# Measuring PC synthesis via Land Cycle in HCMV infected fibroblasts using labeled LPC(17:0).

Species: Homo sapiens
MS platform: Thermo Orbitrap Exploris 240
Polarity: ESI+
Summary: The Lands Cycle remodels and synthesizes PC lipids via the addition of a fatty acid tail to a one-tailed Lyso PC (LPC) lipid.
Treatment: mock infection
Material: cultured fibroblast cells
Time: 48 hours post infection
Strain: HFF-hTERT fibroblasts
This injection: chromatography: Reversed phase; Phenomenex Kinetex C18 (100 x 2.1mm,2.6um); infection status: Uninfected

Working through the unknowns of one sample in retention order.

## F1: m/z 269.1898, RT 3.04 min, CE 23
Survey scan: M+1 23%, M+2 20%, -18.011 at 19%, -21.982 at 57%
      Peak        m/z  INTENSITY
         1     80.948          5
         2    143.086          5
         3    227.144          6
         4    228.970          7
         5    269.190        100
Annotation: Ion formula probably C19H25O+.

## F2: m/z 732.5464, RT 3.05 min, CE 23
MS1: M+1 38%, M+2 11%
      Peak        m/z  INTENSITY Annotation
         1    117.091        100 C6H13O2+
         2    124.078         27
         3    163.830         25
         4    175.133         86 C9H19O3+
         5    202.089         47
         6    233.175         23 C12H25O4+
         7    494.210         27
         8    571.227         25
Annotation: Tentatively PPG (12), CC(O)COC(C)COC(C)COC(C)COC(C)COC(C)COC(C)COC(C)COC(C)COC(C)COC(C)COC(C)CO (C36H74O13, [M+NH4]+).
Possible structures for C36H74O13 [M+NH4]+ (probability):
- PPG (12), CC(O)COC(C)COC(C)COC(C)COC(C)COC(C)COC(C)COC(C)COC(C)COC(C)COC(C)COC(C)CO: 57%
- not listed: 43%

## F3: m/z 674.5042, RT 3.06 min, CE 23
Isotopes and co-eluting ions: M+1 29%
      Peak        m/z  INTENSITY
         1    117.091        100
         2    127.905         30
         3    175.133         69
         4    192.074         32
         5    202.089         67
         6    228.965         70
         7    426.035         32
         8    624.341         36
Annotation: Composition C33H72NO12+; not identified further. This scan alone may not settle the call. Much of the strong signal is not assigned to this ion.

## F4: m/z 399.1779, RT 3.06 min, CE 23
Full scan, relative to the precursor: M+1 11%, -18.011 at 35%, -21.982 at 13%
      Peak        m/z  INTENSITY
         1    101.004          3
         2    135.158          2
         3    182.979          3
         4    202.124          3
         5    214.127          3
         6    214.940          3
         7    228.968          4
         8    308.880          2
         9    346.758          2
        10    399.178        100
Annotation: Ion formula probably C18H32KO7+. Another ion of the same compound would help confirm this.

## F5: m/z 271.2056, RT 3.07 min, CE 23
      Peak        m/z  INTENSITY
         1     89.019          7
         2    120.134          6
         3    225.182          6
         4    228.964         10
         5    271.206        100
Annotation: Ion formula probably C19H27O+. Another ion of the same compound would help confirm this. The spectrum may be mixed.

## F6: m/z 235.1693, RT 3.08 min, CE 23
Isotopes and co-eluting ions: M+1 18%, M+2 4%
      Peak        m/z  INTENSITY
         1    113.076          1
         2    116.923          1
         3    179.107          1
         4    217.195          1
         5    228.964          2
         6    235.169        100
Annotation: Ion formula probably C15H23O2+.

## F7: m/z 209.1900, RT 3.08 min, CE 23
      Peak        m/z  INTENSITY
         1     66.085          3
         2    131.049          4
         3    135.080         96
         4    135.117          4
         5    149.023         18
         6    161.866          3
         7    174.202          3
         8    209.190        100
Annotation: Ion formula probably C14H25O+. This scan alone may not settle the call. The spectrum may be mixed.

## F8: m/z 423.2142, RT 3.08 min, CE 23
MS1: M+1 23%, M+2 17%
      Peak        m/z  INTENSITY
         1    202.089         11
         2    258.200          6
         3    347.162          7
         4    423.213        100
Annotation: Ion formula probably C24H32NaO5+. Another ion of the same compound would help confirm this.

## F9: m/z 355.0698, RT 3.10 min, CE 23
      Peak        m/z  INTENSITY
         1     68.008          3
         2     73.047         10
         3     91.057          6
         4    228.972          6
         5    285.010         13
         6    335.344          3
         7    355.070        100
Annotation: Likely siloxane background ion.

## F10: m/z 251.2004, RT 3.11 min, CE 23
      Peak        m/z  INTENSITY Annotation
         1     89.115         10
         2    105.034         19   C7H5O+
         3    123.117         12   C9H15+
         4    131.085        100  C10H11+
         5    135.081         28  C9H11O+
         6    149.141         12
         7    193.973         11
         8    197.965         13
         9    202.078         75
        10    233.133         30
        11    233.190         18 C16H25O+
        12    251.200         95 precursor
Annotation: Ion formula probably C16H27O2+. This scan alone may not settle the call. The spectrum may be mixed.

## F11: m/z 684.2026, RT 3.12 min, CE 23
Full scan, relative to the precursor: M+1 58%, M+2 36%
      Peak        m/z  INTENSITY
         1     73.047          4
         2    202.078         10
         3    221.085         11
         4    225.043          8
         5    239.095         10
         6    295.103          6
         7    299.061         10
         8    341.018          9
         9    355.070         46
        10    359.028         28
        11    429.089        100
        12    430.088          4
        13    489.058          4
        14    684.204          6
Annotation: Likely siloxane background ion.

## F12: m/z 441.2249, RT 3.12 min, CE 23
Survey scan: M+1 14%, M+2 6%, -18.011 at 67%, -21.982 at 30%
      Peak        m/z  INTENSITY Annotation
         1     68.046          4
         2    144.186          4
         3    148.109          4
         4    202.078         22 C16H10+•
         5    203.085          4  C16H11+
         6    228.968          8
         7    292.802          4
         8    441.224        100 precursor
Annotation: Ion formula probably C24H34NaO6+. This scan alone may not settle the call.
Possible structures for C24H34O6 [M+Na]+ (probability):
- COCC(Cc1ccc(OC)c(OC)c1)C(COC)Cc1ccc(OC)c(OC)c1: 24%
- not listed: 76%

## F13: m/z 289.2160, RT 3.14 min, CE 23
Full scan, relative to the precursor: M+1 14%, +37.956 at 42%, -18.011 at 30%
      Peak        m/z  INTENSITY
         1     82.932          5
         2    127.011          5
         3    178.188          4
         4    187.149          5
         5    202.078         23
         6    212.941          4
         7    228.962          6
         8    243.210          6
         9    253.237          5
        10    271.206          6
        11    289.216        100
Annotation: Ion formula probably C19H29O2+.

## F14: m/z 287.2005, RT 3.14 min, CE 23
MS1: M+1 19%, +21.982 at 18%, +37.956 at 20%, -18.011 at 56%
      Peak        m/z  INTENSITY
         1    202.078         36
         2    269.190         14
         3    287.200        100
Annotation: Ion formula probably C19H27O2+. This scan alone may not settle the call.

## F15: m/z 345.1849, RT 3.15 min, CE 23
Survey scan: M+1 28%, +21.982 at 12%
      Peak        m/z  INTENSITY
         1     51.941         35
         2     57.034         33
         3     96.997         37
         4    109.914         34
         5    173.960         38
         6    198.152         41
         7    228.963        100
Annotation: Ion formula probably C24H25O2+. This scan alone may not settle the call.

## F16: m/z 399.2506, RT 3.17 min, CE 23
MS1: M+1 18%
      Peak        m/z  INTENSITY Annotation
         1     50.901         19
         2     53.060         21
         3     74.048         23
         4     83.086         25   C6H11+
         5    105.018         22  C3H5O4+
         6    135.113         20
         7    138.028         18
         8    199.073        100 C6H16O5P+
         9    299.162         59 C12H28O6P+
        10    399.250         54 precursor
Annotation: Tentatively Tri(butoxyethyl)phosphate, CCCCOCCOP(=O)(OCCOCCCC)OCCOCCCC (C18H39O7P, [M+H]+). Likely class: Organic phosphoric acids and derivatives.
Possible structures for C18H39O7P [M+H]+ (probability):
- Tri(butoxyethyl)phosphate, CCCCOCCOP(=O)(OCCOCCCC)OCCOCCCC: 75%
- tris[1-(2-methylpropoxy)ethyl] phosphate, CC(C)COC(C)OP(=O)(OC(C)OCC(C)C)OC(C)OCC(C)C: 7%
- not listed: 18%

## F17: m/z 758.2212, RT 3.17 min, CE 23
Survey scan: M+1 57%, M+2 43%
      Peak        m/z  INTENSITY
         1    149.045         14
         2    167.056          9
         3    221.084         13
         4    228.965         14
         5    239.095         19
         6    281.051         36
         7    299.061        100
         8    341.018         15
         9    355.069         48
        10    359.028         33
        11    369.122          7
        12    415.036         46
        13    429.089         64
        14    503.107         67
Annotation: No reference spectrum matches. Formula: undetermined.

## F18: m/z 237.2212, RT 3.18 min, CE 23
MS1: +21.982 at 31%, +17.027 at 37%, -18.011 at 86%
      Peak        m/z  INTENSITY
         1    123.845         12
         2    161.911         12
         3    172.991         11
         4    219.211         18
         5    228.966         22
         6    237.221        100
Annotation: Ion formula probably C16H29O+.

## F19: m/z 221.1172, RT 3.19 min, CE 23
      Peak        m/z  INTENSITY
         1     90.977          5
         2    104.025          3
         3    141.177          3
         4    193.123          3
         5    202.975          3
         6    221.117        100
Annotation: Ion formula probably C13H17O3+. The spectrum may be mixed.

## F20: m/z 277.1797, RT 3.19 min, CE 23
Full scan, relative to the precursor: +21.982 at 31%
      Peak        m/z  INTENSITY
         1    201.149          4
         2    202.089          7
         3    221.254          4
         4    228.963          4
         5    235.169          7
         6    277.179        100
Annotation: Ion formula probably C17H25O3+.

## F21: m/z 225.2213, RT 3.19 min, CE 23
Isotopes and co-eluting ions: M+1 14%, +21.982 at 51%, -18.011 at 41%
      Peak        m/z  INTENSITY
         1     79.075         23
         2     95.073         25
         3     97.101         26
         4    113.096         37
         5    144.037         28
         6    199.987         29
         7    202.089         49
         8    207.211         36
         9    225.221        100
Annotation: Ion formula probably C15H29O+. This scan alone may not settle the call.

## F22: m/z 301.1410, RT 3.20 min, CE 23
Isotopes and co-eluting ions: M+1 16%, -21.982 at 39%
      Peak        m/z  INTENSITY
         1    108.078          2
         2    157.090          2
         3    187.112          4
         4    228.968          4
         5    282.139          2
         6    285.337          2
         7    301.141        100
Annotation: Composition C16H22NaO4+; not identified further. This scan alone may not settle the call.

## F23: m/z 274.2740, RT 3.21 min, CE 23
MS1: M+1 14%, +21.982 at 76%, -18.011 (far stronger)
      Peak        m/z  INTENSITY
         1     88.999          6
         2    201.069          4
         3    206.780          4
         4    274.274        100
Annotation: Ion formula probably C16H36NO2+.

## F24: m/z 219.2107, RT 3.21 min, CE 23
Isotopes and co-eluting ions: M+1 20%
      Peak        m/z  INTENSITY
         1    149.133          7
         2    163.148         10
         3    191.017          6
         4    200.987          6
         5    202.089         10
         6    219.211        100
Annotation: Ion formula probably C16H27+.

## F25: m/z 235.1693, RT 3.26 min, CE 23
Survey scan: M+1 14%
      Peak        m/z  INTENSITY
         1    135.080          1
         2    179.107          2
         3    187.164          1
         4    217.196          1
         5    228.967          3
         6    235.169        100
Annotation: Ion formula probably C15H23O2+.

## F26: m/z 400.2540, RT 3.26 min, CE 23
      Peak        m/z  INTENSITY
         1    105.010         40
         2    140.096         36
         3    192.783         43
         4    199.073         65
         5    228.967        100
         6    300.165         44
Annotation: Composition C18H40O7P+; not identified further. The selected precursor is its M+1 isotope peak.

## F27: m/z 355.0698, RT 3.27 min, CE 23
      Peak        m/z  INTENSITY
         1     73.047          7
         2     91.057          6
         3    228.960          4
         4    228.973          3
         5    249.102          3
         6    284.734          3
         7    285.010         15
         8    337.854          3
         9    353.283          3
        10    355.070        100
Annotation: Likely siloxane background ion.

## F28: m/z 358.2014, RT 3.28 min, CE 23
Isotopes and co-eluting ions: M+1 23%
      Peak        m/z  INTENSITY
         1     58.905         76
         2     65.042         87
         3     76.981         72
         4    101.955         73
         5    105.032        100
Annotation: Ion formula probably C21H28NO4+. This scan alone may not settle the call.

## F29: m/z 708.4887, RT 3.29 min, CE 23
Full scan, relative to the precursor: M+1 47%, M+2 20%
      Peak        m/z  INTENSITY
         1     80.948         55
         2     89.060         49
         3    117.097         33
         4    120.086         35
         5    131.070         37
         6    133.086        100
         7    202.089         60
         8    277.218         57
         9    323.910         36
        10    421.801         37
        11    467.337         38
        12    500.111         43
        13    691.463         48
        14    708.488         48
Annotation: Composition C36H70NO12+; not identified further. This scan alone may not settle the call.
